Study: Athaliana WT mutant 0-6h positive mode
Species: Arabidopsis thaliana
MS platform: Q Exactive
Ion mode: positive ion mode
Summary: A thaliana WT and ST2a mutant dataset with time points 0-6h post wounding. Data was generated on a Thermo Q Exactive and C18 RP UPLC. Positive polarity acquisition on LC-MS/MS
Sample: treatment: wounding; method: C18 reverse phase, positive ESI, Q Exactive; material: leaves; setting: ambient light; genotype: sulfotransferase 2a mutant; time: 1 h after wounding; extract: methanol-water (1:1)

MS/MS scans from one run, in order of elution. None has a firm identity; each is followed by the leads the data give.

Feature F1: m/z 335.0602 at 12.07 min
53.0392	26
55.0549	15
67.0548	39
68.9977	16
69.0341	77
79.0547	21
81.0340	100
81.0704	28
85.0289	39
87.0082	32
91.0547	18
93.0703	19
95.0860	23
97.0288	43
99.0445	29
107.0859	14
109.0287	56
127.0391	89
Tentative composition C12H15O11+. Confidence 0.72.
Candidates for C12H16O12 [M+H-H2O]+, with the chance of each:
  O=C(O)CC(=O)OCC1OC(OC(=O)CC(=O)O)C(O)C(O)C1O (in silico) (0.11)
  not listed (0.89)
Annotated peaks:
  53.0392 = C4H5+
  55.0549 = C4H7+
  67.0548 = C5H7+
  68.9977 = C3HO2+
  69.0341 = C4H5O+
  79.0547 = C6H7+
  81.0340 = C5H5O+
  81.0704 = C6H9+
  85.0289 = C4H5O2+
  87.0082 = C3H3O3+
  91.0547 = C7H7+
  93.0703 = C7H9+
  95.0860 = C7H11+
  97.0288 = C5H5O2+
  99.0445 = C5H7O2+
  107.0859 = C8H11+
  109.0287 = C6H5O2+
  127.0391 = C6H7O3+

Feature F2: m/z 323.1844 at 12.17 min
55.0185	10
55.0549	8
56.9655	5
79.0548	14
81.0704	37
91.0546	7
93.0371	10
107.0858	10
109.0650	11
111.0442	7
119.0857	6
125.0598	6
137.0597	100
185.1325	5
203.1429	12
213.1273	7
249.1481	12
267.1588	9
C18H27O5+; most likely C18H26O5 as [M+H]+. No structure assigned. Confidence 0.85.
Annotated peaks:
  55.0185 = C3H3O+
  55.0549 = C4H7+
  79.0548 = C6H7+
  81.0704 = C6H9+
  91.0546 = C7H7+
  107.0858 = C8H11+
  109.0650 = C7H9O+
  111.0442 = C6H7O2+
  119.0857 = C9H11+
  125.0598 = C7H9O2+
  137.0597 = C8H9O2+
  185.1325 = C14H17+
  203.1429 = C14H19O+
  213.1273 = C15H17O+
  267.1588 = C15H23O4+ (C3H4O lost)

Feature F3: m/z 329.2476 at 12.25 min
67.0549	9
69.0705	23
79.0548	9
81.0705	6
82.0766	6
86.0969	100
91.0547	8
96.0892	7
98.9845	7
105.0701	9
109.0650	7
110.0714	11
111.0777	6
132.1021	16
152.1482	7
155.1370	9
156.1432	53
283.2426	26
Neutral losses: CH2O2 to 283.2426. By mass alone: 110.0714 C5H8N3+, 109.0650 C7H9O+, 105.0701 C8H9+, 91.0547 C7H7+, 86.0969 C5H12N+, 81.0705 C6H9+, 79.0548 C6H7+, 69.0705 C5H9+, 67.0549 C5H7+. Commonly read as 86.0969 (leucine or isoleucine immonium), though other structures fit. No formula scored well. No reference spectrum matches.

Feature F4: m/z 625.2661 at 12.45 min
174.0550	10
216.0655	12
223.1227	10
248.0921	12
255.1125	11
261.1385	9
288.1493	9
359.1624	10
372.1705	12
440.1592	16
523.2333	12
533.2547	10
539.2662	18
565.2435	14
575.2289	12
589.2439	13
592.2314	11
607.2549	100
No formula scored well. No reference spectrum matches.

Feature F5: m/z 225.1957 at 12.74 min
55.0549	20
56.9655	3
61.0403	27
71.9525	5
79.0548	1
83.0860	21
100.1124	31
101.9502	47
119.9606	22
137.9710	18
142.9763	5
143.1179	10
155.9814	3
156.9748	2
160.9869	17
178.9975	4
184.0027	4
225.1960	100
Ion formula C13H25N2O+; adduct and structure open.

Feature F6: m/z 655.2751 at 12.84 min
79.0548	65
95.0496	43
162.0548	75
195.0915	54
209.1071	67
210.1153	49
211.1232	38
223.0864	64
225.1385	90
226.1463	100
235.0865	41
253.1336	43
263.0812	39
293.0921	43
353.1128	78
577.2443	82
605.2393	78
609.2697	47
Tentative composition C36H39N4O8+. Confidence 0.59.
Annotated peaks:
  79.0548 = C6H7+
  95.0496 = C6H7O+
  162.0548 = C9H8NO2+
  195.0915 = C13H11N2+
  209.1071 = C14H13N2+
  210.1153 = C14H14N2+•
  211.1232 = C14H15N2+
  223.0864 = C14H11N2O+
  225.1385 = C15H17N2+
  226.1463 = C15H18N2+•
  235.0865 = C15H11N2O+
  253.1336 = C16H17N2O+
  263.0812 = C16H11N2O2+
  293.0921 = C17H13N2O3+
  353.1128 = C19H17N2O5+
  605.2393 = C35H33N4O6+ (CH6O2 lost)

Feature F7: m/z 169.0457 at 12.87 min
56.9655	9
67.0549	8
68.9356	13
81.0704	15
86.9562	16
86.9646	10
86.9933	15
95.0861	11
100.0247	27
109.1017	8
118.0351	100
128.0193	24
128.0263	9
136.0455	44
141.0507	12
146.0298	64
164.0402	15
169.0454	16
Neutral losses: CO to 141.0507. No formula scored well. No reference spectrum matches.

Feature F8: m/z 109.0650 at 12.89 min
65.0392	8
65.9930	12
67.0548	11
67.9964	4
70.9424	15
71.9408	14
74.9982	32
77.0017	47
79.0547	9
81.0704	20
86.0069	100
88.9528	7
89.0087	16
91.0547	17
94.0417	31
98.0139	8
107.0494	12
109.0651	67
C7H9O+; most likely C7H8O as [M+H]+. No structure assigned. Much of the strong signal is not assigned to this ion.

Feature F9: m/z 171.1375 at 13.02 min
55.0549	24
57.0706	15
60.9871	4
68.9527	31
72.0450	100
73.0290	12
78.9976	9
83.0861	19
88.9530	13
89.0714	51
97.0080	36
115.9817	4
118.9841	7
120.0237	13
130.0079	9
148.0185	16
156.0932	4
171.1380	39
C10H19O2+; most likely C10H18O2 as [M+H]+. No structure assigned. Much of the strong signal is not assigned to this ion.

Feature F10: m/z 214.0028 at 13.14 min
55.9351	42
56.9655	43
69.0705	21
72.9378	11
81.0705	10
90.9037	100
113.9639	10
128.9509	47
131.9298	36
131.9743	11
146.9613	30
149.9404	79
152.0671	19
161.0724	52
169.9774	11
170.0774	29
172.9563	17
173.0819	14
Reads as inorganic or metal-containing ion. Confidence 0.80.

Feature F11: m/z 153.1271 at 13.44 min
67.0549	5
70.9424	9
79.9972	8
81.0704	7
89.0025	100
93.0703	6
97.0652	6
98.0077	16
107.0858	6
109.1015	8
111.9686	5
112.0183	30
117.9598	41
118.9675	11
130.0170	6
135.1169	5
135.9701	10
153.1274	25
C10H17O+; most likely C10H16O as [M+H]+. No structure assigned. Much of the strong signal is not assigned to this ion.

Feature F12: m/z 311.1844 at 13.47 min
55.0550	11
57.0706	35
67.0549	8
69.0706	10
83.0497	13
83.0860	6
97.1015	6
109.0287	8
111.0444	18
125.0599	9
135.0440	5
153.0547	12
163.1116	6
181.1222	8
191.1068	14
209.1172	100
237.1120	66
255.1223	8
C17H27O5+; most likely C17H26O5 as [M+H]+. No structure assigned. Confidence 0.87.
Annotated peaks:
  55.0550 = C4H7+
  57.0706 = C4H9+
  67.0549 = C5H7+
  69.0706 = C5H9+
  83.0497 = C5H7O+
  83.0860 = C6H11+
  97.1015 = C7H13+
  109.0287 = C6H5O2+
  111.0444 = C6H7O2+
  125.0599 = C7H9O2+
  135.0440 = C8H7O2+
  153.0547 = C8H9O3+
  163.1116 = C11H15O+
  181.1222 = C11H17O2+
  191.1068 = C12H15O2+
  209.1172 = C12H17O3+
  237.1120 = C13H17O4+ (C4H10O lost)

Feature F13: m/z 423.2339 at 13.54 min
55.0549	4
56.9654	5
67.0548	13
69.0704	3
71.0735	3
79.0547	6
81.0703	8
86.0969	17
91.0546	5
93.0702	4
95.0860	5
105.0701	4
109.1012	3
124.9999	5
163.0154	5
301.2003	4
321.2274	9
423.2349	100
By mass alone: 109.1012 C8H13+, 105.0701 C8H9+, 95.0860 C7H11+, 93.0702 C7H9+, 91.0546 C7H7+, 86.0969 C5H12N+, 81.0703 C6H9+, 79.0547 C6H7+, 69.0704 C5H9+, 67.0548 C5H7+, 55.0549 C4H7+. Commonly read as 91.0546 (benzyl or tropylium), 86.0969 (leucine or isoleucine immonium), though other structures fit. No formula scored well. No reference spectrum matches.

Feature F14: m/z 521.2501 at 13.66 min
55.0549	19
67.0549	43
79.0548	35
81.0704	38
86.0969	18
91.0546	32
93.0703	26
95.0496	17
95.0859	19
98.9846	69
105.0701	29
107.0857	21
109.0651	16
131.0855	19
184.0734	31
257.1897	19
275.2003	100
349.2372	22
By mass alone: 131.0855 C10H11+, 109.0651 C7H9O+, 107.0857 C8H11+, 105.0701 C8H9+, 95.0859 C7H11+, 95.0496 C6H7O+, 93.0703 C7H9+, 91.0546 C7H7+, 86.0969 C5H12N+, 81.0704 C6H9+, 79.0548 C6H7+, 67.0549 C5H7+, 55.0549 C4H7+. Commonly read as 91.0546 (benzyl or tropylium), though other structures fit. No formula scored well. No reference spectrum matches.

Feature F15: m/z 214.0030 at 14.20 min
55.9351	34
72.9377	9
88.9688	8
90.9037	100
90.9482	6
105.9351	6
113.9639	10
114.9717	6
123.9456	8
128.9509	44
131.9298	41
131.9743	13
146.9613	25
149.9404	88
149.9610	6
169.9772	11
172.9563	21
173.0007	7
Reads as inorganic or metal-containing ion. Confidence 0.80.

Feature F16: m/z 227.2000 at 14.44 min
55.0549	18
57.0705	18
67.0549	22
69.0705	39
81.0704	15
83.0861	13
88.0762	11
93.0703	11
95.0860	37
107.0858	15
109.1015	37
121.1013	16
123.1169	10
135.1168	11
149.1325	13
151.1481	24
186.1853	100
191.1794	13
C14H27O2+; most likely C14H26O2 as [M+H]+. No structure assigned. Confidence 0.92.
Annotated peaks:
  55.0549 = C4H7+
  57.0705 = C4H9+
  67.0549 = C5H7+
  69.0705 = C5H9+
  81.0704 = C6H9+
  83.0861 = C6H11+
  93.0703 = C7H9+
  95.0860 = C7H11+
  107.0858 = C8H11+
  109.1015 = C8H13+
  121.1013 = C9H13+
  123.1169 = C9H15+
  149.1325 = C11H17+ (C3H10O2 lost)
  151.1481 = C11H19+ (C3H8O2 lost)
  191.1794 = C14H23+ (2 H2O lost)

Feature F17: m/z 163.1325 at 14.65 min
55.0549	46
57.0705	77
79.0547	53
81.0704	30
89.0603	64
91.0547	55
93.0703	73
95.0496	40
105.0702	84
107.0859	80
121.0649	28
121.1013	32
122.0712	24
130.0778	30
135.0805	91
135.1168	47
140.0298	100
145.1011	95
C8H19O3+; most likely C8H18O3 as [M+H]+. No structure assigned.

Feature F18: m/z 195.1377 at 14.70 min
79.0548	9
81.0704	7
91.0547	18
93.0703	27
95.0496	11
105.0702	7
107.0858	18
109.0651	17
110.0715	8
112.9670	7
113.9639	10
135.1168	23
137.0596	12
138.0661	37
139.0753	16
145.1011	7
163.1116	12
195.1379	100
C12H19O2+; most likely C12H18O2 as [M+H]+. No structure assigned. Confidence 0.72.
Annotated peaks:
  79.0548 = C6H7+
  81.0704 = C6H9+
  91.0547 = C7H7+
  93.0703 = C7H9+
  95.0496 = C6H7O+
  105.0702 = C8H9+ (C4H10O2 lost)
  107.0858 = C8H11+ (C4H8O2 lost)
  109.0651 = C7H9O+ (C5H10O lost)
  135.1168 = C10H15+ (C2H4O2 lost)
  137.0596 = C8H9O2+ (C4H10 lost)
  139.0753 = C8H11O2+ (C4H8 lost)
  145.1011 = C11H13+ (CH6O2 lost)
  163.1116 = C11H15O+ (CH4O lost)
  195.1379 = C12H19O2+ (precursor)

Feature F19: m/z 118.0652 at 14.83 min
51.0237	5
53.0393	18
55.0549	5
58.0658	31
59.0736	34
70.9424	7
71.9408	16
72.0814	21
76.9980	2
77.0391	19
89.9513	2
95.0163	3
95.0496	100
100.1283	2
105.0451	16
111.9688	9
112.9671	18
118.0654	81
Ion formula C8H8N+; adduct and structure open.

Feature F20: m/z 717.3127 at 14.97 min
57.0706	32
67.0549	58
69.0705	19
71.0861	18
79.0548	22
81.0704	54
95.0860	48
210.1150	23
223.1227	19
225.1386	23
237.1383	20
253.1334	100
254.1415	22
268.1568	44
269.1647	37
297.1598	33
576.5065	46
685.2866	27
By mass alone: 95.0860 C7H11+, 81.0704 C6H9+, 79.0548 C6H7+, 71.0861 C5H11+, 69.0705 C5H9+, 67.0549 C5H7+, 57.0706 C4H9+. No formula scored well. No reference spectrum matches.

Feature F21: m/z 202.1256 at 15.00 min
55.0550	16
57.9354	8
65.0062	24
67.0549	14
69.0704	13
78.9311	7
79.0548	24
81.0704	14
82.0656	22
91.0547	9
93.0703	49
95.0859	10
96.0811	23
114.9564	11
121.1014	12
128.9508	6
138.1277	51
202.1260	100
Tentatively 9-methanesulfinylnonanenitrile, C[S+]([O-])CCCCCCCCC#N (C10H19NOS, [M+H]+). Likely class: Sulfoxides. Confidence 0.64.
Candidates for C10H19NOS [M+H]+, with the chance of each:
  9-methanesulfinylnonanenitrile, C[S+]([O-])CCCCCCCCC#N (0.64)
  not listed (0.36)
Annotated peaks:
  55.0550 = C4H7+
  65.0062 = CH5OS+
  67.0549 = C5H7+
  69.0704 = C5H9+
  79.0548 = C6H7+
  81.0704 = C6H9+
  82.0656 = C5H8N+
  91.0547 = C7H7+
  93.0703 = C7H9+
  95.0859 = C7H11+
  96.0811 = C6H10N+
  121.1014 = C9H13+ (CH7NOS lost)
  138.1277 = C9H16N+ (CH4OS lost)
  202.1260 = C10H20NOS+ (precursor)

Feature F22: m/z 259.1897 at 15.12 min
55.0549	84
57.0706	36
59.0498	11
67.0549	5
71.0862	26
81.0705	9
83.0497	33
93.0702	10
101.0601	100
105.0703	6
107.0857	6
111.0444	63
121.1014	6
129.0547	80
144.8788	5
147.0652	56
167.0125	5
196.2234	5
[M+H]+ of C14H26O4; probably Mono(2-ethylhexyl) adipate, CCCCC(CC)COC(=O)CCCCC(=O)O or a near isomer. Likely class: Fatty Acyls. Confidence 0.81.
Candidates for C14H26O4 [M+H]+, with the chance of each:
  Mono(2-ethylhexyl) adipate, CCCCC(CC)COC(=O)CCCCC(=O)O (0.40)
  Diisobutyl adipate, CC(C)COC(=O)CCCCC(=O)OCC(C)C (0.04)
  not listed (0.56)
Annotated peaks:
  55.0549 = C4H7+
  57.0706 = C4H9+
  59.0498 = C3H7O+
  67.0549 = C5H7+
  71.0862 = C5H11+
  81.0705 = C6H9+
  83.0497 = C5H7O+
  93.0702 = C7H9+
  101.0601 = C5H9O2+
  105.0703 = C8H9+
  107.0857 = C8H11+
  111.0444 = C6H7O2+
  121.1014 = C9H13+
  129.0547 = C6H9O3+
  147.0652 = C6H11O4+

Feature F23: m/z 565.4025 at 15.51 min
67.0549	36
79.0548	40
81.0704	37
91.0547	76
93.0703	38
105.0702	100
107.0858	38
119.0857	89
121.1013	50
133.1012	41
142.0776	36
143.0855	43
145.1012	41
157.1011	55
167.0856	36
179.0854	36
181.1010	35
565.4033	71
[M+H]+ of C40H52O2; a weak lead is CC(C#CC1=C(C)CC(O)CC1(C)C)=CC=CC(C)=CC=CC=C(C)C=CC=C(C)C#CC1C(C)=CC(O)CC1(C)C or something close to it. Likely class: Prenol lipids. Confidence 0.51.
Candidates, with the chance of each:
  violaxanthin, CC(C=CC=C(C)C=CC12OC1(C)CC(O)CC2(C)C)=CC=CC=C(C)C=CC=C(C)C=CC12OC1(C)CC(O)CC2(C)C as [M+H-2H2O]+ (0.05)
  CC(C#CC1=C(C)CC(O)CC1(C)C)=CC=CC(C)=CC=CC=C(C)C=CC=C(C)C#CC1C(C)=CC(O)CC1(C)C as [M+H]+ (0.05)
  not listed (0.90)
Annotated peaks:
  67.0549 = C5H7+
  79.0548 = C6H7+
  81.0704 = C6H9+
  91.0547 = C7H7+
  93.0703 = C7H9+
  105.0702 = C8H9+
  107.0858 = C8H11+
  119.0857 = C9H11+
  121.1013 = C9H13+
  133.1012 = C10H13+
  142.0776 = C11H10+•
  143.0855 = C11H11+
  145.1012 = C11H13+
  157.1011 = C12H13+
  167.0856 = C13H11+
  179.0854 = C14H11+
  181.1010 = C14H13+
  565.4033 = C40H53O2+ (precursor)

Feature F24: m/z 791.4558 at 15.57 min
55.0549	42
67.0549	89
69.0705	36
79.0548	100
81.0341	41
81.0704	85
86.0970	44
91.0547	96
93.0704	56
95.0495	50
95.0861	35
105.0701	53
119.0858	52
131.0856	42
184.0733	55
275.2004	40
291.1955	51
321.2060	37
By mass alone: 131.0856 C10H11+, 119.0858 C9H11+, 105.0701 C8H9+, 95.0861 C7H11+, 95.0495 C6H7O+, 93.0704 C7H9+, 91.0547 C7H7+, 86.0970 C5H12N+, 81.0704 C6H9+, 81.0341 C5H5O+, 79.0548 C6H7+, 69.0705 C5H9+, 67.0549 C5H7+, 55.0549 C4H7+. Commonly read as 91.0547 (benzyl or tropylium), though other structures fit. No formula scored well. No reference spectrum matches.

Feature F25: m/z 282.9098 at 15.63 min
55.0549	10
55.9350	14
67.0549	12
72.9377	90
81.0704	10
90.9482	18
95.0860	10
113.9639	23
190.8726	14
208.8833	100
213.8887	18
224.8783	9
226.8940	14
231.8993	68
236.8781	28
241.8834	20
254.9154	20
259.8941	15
Reads as inorganic or metal-containing ion. Confidence 0.80.
